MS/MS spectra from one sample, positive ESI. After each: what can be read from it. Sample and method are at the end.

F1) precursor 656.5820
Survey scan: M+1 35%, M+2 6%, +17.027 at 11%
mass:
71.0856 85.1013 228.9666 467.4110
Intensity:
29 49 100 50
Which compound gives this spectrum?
Tentative composition C39H78NO6+. It comes off at 9.3 min. CE 23.

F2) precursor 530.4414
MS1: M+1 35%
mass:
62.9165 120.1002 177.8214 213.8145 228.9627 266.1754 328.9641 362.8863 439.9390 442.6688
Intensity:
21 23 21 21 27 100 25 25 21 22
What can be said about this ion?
Tentative composition C30H60NO6+. This scan alone may not settle the call. Much of the strong signal is not assigned to this ion. It comes off at 9.3 min. CE 23.

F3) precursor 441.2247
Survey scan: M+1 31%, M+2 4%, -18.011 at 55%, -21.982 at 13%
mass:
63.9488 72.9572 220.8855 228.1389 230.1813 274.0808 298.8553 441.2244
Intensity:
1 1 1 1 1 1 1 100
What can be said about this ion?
Tentative composition C24H34NaO6+. This ion alone may not settle the call. It comes off at 9.3 min. CE 23.

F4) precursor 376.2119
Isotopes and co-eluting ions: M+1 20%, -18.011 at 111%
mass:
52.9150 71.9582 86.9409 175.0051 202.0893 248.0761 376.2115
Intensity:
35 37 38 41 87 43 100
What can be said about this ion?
Tentative composition C21H30NO5+. This scan alone may not settle the call. Much of the strong signal is not assigned to this ion. It comes off at 9.3 min. CE 23.

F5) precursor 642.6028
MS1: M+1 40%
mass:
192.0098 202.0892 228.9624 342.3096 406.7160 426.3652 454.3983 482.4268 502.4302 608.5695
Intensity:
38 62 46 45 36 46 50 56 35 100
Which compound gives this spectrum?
Ion formula C39H80NO5+; adduct and structure open. This scan alone may not settle the call. Much of the strong signal is not assigned to this ion. It comes off at 9.4 min. CE 23.

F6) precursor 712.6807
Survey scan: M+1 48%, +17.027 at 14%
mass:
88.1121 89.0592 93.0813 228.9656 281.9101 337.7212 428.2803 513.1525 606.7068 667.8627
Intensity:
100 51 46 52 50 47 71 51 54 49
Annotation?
Tentative composition C44H90NO5+. It comes off at 9.4 min. CE 23.

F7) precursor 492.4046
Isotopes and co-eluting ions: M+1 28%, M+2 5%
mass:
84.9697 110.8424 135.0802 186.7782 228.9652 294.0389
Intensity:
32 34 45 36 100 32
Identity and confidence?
Tentative composition C30H54NO4+. This scan alone may not settle the call. Much of the strong signal is not assigned to this ion. It comes off at 9.4 min. CE 23.

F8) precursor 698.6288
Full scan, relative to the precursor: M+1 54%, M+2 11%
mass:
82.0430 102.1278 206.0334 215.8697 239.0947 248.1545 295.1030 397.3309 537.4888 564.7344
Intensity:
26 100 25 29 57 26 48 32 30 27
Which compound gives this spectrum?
Tentative composition C42H84NO6+. It comes off at 9.4 min. CE 23.

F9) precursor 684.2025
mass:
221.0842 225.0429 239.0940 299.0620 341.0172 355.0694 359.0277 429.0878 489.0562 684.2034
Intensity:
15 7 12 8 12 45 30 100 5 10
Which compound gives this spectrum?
Reads as siloxane background ion. The spectrum may be mixed. It comes off at 9.4 min. CE 23.

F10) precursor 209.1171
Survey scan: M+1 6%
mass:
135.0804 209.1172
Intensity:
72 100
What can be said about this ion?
C12H17O3+; most likely C12H16O3 as [M+H]+. No structure assigned. It comes off at 9.4 min. CE 23.
Peak formulas, by exact mass: 209.1172 C12H17O3+ precursor | 135.0804 C9H11O+ loss of C3H6O2

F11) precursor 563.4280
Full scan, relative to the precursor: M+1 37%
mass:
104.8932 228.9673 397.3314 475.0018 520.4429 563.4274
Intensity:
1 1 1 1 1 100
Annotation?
Tentative composition C32H60NaO6+. This scan alone may not settle the call. It comes off at 9.4 min. CE 23.

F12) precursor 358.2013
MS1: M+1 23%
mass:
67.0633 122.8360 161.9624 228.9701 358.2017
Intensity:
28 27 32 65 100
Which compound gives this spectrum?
Tentative composition C21H28NO4+. This scan alone may not settle the call. It comes off at 9.5 min. CE 23.

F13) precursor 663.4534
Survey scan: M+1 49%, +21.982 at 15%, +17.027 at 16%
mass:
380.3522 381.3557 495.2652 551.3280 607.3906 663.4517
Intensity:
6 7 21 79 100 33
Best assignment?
[M+H]+ of C42H63O4P, probably Tris(2,4-di-tert-butylphenyl)phosphate, CC(C)(C)c1ccc(OP(=O)(Oc2ccc(C(C)(C)C)cc2C(C)(C)C)Oc2ccc(C(C)(C)C)cc2C(C)(C)C)c(C(C)(C)C)c1. Likely class: Organic phosphoric acids and derivatives. It comes off at 9.5 min. CE 23.
Candidates for C42H63O4P [M+H]+, with the chance of each: Tris(2,4-di-tert-butylphenyl)phosphate, CC(C)(C)c1ccc(OP(=O)(Oc2ccc(C(C)(C)C)cc2C(C)(C)C)Oc2ccc(C(C)(C)C)cc2C(C)(C)C)c(C(C)(C)C)c1 (0.78) | none of these (0.22)
Peak formulas, by exact mass: 663.4517 C42H64O4P+ precursor | 607.3906 C38H56O4P+ loss of C4H8 | 551.3280 C34H48O4P+ | 495.2652 C30H40O4P+

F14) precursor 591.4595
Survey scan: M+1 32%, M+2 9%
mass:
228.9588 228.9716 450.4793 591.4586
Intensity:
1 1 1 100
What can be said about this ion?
Tentative composition C34H64NaO6+. This ion alone may not settle the call. It comes off at 9.5 min. CE 23.

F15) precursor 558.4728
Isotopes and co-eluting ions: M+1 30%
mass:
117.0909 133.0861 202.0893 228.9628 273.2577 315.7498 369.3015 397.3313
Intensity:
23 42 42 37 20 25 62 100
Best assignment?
Tentative composition C32H64NO6+. It comes off at 9.5 min. CE 23.
Peak formulas, by exact mass: 397.3313 C24H45O4+ | 273.2577 C20H33+ | 117.0909 C6H13O2+

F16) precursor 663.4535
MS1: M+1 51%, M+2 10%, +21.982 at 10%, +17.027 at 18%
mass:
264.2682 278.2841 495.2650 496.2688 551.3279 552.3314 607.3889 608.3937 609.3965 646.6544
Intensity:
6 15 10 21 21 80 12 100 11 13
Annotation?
C42H64O4P+; most likely C42H63O4P as [M+H]+. No structure assigned. It comes off at 9.5 min. CE 23.

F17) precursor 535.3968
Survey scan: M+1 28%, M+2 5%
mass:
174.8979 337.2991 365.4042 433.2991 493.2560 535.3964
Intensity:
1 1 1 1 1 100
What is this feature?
Tentative composition C30H56NaO6+. This ion alone may not settle the call. It comes off at 9.5 min. CE 23.

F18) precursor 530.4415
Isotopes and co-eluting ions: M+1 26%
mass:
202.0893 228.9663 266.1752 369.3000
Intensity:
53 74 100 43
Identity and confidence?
Tentative composition C30H60NO6+. This scan alone may not settle the call. It comes off at 9.5 min. CE 23.
Peak formulas, by exact mass: 369.3000 C22H41O4+ | 266.1752 C15H24NO3+

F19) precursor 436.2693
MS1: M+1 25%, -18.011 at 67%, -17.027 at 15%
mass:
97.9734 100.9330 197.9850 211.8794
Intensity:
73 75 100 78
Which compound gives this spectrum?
Tentative composition C24H38NO6+. This scan alone may not settle the call. Much of the strong signal is not assigned to this ion. It comes off at 9.5 min. CE 23.

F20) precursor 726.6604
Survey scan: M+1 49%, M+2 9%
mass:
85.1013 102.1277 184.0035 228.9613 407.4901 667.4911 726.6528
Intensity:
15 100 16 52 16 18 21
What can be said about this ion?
Tentative composition C44H88NO6+. It comes off at 9.5 min. CE 23.
Peak formulas, by exact mass: 726.6528 C44H88NO6+ precursor | 85.1013 C6H13+

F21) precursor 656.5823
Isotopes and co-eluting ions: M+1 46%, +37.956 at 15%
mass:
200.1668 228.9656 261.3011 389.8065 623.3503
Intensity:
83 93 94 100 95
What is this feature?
Tentative composition C39H78NO6+. Much of the strong signal is not assigned to this ion. It comes off at 9.6 min. CE 23.

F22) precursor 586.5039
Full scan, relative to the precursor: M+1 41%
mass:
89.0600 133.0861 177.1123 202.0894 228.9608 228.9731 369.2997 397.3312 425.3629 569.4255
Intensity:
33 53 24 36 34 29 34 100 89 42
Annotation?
Tentative composition C34H68NO6+. It comes off at 9.6 min. CE 23.
Peak formulas, by exact mass: 425.3629 C26H49O4+ | 397.3312 C24H45O4+ | 369.2997 C22H41O4+

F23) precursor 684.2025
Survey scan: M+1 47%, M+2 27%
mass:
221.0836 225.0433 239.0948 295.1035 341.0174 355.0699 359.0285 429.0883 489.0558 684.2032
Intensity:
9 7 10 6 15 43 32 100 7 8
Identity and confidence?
Reads as siloxane background ion. It comes off at 9.6 min. CE 23.

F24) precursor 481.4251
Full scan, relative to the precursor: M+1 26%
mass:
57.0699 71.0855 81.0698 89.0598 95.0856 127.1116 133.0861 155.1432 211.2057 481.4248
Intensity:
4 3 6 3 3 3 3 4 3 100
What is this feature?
Tentative composition C30H57O4+. It comes off at 9.6 min. CE 23.
Peak formulas, by exact mass: 481.4248 C30H57O4+ precursor | 211.2057 C14H27O+ | 155.1432 C10H19O+ | 127.1116 C8H15O+ | 95.0856 C7H11+ | 81.0698 C6H9+ | 71.0855 C5H11+ | 57.0699 C4H9+

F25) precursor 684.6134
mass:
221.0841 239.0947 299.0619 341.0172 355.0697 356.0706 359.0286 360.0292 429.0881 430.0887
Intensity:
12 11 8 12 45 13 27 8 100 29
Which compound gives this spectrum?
Reads as siloxane background ion. The spectrum may be mixed. It comes off at 9.6 min. CE 23.

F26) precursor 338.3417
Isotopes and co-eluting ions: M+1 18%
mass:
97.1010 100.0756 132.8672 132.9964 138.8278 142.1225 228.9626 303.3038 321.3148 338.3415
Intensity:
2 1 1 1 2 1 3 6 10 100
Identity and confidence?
A weak lead: FA 22:1 amide, C22H43NO, [M+H]+. It comes off at 9.6 min. CE 23.
Peak formulas, by exact mass: 338.3415 C22H44NO+ precursor | 321.3148 C22H41O+ loss of NH3 | 303.3038 C22H39+ loss of H2O + NH3 | 142.1225 C8H16NO+ | 100.0756 C5H10NO+ | 97.1010 C7H13+

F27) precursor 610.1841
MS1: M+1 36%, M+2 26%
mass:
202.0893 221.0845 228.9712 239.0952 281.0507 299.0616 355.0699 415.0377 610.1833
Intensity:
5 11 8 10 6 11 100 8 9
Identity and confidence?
Reads as siloxane background ion. It comes off at 9.6 min. CE 23.

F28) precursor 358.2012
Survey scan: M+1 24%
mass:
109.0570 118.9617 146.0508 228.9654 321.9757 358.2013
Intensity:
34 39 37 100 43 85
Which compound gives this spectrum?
Tentative composition C21H28NO4+. This scan alone may not settle the call. It comes off at 9.6 min. CE 23.

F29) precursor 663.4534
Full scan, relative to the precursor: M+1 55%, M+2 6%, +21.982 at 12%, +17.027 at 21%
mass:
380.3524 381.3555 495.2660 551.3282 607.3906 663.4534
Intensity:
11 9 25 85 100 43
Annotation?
[M+H]+ of C42H63O4P, probably Tris(2,4-di-tert-butylphenyl)phosphate, CC(C)(C)c1ccc(OP(=O)(Oc2ccc(C(C)(C)C)cc2C(C)(C)C)Oc2ccc(C(C)(C)C)cc2C(C)(C)C)c(C(C)(C)C)c1. It comes off at 9.6 min. CE 23.
Candidates for C42H63O4P [M+H]+, with the chance of each: Tris(2,4-di-tert-butylphenyl)phosphate, CC(C)(C)c1ccc(OP(=O)(Oc2ccc(C(C)(C)C)cc2C(C)(C)C)Oc2ccc(C(C)(C)C)cc2C(C)(C)C)c(C(C)(C)C)c1 (0.78) | none of these (0.22)
Peak formulas, by exact mass: 663.4534 C42H64O4P+ precursor | 607.3906 C38H56O4P+ loss of C4H8 | 551.3282 C34H48O4P+ | 495.2660 C30H40O4P+

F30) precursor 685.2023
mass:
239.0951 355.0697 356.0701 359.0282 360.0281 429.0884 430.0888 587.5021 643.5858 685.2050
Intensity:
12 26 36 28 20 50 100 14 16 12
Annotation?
Reads as siloxane background ion. The spectrum may be mixed. It comes off at 9.6 min. CE 23.

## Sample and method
Organism: Homo sapiens
Mass spectrometer: Thermo Orbitrap Exploris 240
Preparation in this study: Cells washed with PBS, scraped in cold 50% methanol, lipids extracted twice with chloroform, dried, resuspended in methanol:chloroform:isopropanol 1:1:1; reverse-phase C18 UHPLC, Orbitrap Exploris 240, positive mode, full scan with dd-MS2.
Time: 24 hours post infection
Treatment: mock infection
Material: cultured fibroblast cells
Strain: HFF-hTERT fibroblasts
Sample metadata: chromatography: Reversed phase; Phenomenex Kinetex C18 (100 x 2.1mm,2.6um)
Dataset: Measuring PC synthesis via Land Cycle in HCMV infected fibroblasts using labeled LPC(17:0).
